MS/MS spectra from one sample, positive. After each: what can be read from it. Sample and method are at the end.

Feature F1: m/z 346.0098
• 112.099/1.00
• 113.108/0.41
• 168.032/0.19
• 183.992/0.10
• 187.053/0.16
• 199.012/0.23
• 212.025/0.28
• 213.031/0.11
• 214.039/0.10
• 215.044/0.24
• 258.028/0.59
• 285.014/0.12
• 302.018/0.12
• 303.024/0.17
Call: By mass alone: 113.108 C6H13N2+. No formula scored well. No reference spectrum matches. Observed at 43.6 min.

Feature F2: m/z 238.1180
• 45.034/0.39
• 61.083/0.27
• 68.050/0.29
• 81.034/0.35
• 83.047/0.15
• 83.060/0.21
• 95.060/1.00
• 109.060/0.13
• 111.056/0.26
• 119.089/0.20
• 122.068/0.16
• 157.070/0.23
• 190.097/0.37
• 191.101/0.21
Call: Best ion formula, uncertain: C11H16N3O3+. Observed at 43.7 min.
Candidates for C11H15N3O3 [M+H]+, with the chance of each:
13% O=C(CCCCC(=O)Nc1cccnc1)NO (in silico)
87% none of these
Assigned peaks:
190.097 = C10H12N3O+
111.056 = C5H7N2O+
109.060 = C2H9N2O3+
95.060 = C5H7N2+
83.060 = C4H7N2+
81.034 = C5H5O+
68.050 = C4H6N+
45.034 = C2H5O+

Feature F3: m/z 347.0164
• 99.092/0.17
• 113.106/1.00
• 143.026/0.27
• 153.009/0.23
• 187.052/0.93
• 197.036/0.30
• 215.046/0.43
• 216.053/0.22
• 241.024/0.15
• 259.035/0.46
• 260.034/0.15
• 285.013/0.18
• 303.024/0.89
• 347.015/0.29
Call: By mass alone: 113.106 C6H13N2+, 99.092 C5H11N2+. No formula scored well. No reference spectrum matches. Observed at 43.7 min.

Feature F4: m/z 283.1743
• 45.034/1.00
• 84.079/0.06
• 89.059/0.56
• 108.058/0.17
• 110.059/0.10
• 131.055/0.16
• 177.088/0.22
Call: Tentatively Hexaethylene glycol, OCCOCCOCCOCCOCCOCCO (C12H26O7, [M+H]+). Likely class: Organooxygen compounds. Observed at 43.8 min.
Candidates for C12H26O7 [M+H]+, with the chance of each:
67% Hexaethylene glycol, OCCOCCOCCOCCOCCOCCO
33% none of these
Assigned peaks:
108.058 = C7H8O+•
89.059 = C4H9O2+
45.034 = C2H5O+

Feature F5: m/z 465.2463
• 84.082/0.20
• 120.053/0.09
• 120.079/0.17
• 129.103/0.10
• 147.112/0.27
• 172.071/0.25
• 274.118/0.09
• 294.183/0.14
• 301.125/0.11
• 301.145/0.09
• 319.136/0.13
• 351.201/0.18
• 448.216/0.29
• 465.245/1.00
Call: Best ion formula, uncertain: C21H33N6O6+. Observed at 43.7 min.
Assigned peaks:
465.245 = precursor
351.201 = C17H27N4O4+
319.136 = C10H19N6O6+
301.125 = C10H17N6O5+
274.118 = C14H16N3O3+
172.071 = C6H10N3O3+
147.112 = C6H15N2O2+
129.103 = C6H13N2O+
84.082 = C5H10N+

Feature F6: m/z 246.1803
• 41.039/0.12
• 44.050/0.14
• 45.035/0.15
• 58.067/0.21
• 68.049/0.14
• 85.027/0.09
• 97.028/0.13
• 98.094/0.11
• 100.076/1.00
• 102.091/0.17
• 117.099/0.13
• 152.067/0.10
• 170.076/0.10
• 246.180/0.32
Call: Best ion formula, uncertain: C11H24N3O3+. Observed at 43.9 min.
Assigned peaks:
246.180 = precursor
102.091 = C5H12NO+
100.076 = C5H10NO+
97.028 = C5H5O2+
68.049 = C4H6N+
44.050 = C2H6N+
41.039 = C3H5+

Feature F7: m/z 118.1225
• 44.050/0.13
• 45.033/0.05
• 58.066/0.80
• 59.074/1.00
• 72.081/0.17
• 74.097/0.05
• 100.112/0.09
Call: Likely N,N-Diethylethanolamine, CCN(CC)CCO (C6H15NO, [M+H]+). Likely class: Organonitrogen compounds. Observed at 43.8 min.
Candidates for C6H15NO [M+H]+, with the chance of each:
80% N,N-Diethylethanolamine, CCN(CC)CCO
20% none of these
Assigned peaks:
100.112 = C6H14N+
74.097 = C4H12N+
72.081 = C4H10N+
58.066 = C3H8N+
45.033 = C2H5O+

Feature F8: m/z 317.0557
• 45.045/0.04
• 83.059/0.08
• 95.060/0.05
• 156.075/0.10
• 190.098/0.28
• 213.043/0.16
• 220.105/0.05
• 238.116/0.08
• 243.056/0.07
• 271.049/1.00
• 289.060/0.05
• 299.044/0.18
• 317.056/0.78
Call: Mass differences fit H2O to 299.044, CH2O2 to 271.049. By mass alone: 95.060 C5H7N2+. Formula candidates: C13H14N2NaO4S+ (score 0.13, explains 69%). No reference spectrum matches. Observed at 43.8 min.

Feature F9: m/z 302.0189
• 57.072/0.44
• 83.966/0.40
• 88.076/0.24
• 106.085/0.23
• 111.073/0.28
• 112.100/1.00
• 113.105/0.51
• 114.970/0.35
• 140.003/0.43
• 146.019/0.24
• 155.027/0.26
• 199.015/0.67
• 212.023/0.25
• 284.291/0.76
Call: By mass alone: 88.076 C4H10NO+. No formula scored well. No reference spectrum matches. Observed at 43.8 min.

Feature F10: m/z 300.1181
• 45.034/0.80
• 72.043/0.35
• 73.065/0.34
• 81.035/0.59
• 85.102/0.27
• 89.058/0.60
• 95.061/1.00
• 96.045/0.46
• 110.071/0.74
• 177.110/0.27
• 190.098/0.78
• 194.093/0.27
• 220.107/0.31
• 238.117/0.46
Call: Best ion formula, uncertain: C12H18N3O6+. Observed at 43.3 min.
Assigned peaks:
238.117 = C11H16N3O3+
220.107 = C11H14N3O2+
194.093 = C9H12N3O2+
190.098 = C10H12N3O+
110.071 = C5H8N3+
96.045 = C5H6NO+
95.061 = C5H7N2+
85.102 = C6H13+
73.065 = C4H9O+
45.034 = C2H5O+

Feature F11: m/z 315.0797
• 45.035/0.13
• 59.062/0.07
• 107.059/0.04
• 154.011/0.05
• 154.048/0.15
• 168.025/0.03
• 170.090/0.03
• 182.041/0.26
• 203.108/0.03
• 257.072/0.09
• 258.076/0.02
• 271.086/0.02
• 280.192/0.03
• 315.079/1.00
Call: Tentatively EDTA, O=C(O)CN(CCN(CC(=O)O)CC(=O)O)CC(=O)O (C10H16N2O8, [M+Na]+). A better scan would help confirm this. Observed at 43.7 min.
Candidates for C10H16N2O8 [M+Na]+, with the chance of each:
60% EDTA, O=C(O)CN(CCN(CC(=O)O)CC(=O)O)CC(=O)O
40% none of these
Assigned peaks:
315.079 = precursor
182.041 = C6H9NNaO4+
154.048 = C5H9NNaO3+
154.011 = C4H5NNaO4+
107.059 = C4H8N2Na+

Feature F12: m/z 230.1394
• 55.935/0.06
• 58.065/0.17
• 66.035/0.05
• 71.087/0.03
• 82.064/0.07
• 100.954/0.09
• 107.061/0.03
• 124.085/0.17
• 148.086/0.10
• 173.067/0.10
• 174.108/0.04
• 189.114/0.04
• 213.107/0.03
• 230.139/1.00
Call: Best ion formula, uncertain: C12H16N5+. Observed at 43.9 min.

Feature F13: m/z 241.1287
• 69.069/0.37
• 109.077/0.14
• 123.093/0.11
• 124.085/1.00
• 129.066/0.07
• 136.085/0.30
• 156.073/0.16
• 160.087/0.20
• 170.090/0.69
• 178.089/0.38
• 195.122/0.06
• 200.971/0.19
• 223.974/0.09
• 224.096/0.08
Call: Ion formula C10H17N4O3+; adduct and structure open. A better scan would help confirm this. Observed at 43.3 min.

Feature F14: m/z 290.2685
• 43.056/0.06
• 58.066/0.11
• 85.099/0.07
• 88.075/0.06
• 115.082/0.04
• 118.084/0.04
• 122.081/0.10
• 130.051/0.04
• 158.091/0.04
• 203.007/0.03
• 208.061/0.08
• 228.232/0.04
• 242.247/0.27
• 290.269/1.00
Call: C16H36NO3+; most likely C16H35NO3 as [M+H]+. No structure assigned. Observed at 43.4 min.
Candidates, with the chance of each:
10% 16-hydroxypalmitic acid, O=C(O)CCCCCCCCCCCCCCCO as [M+NH4]+
9% hydroxyhexadecanoate, CCCCCCCCCCCCCCC(O)C(=O)O as [M+NH4]+
4% N,N-bis(2-hydroxyethyl)dodecan-1-amine oxide, CCCCCCCCCCCC[N+]([O-])(CCO)CCO as [M+H]+
77% none of these
Assigned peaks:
290.269 = precursor
242.247 = C15H32NO+
228.232 = C14H30NO+
122.081 = C4H12NO3+
88.075 = C4H10NO+
58.066 = C3H8N+

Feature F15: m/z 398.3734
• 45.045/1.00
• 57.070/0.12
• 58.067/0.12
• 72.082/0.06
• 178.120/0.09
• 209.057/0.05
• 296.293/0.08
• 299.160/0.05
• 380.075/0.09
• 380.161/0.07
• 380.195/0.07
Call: By mass alone: 57.070 C4H9+. Formula candidates: C23H48N3O2+ (score 0.26, explains 47%). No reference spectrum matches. Observed at 43.4 min.

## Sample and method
Organism: Homo sapiens
Instrument: 6545 Q-TOF LC/MS
Run details: dose: 8 uL injection
Project: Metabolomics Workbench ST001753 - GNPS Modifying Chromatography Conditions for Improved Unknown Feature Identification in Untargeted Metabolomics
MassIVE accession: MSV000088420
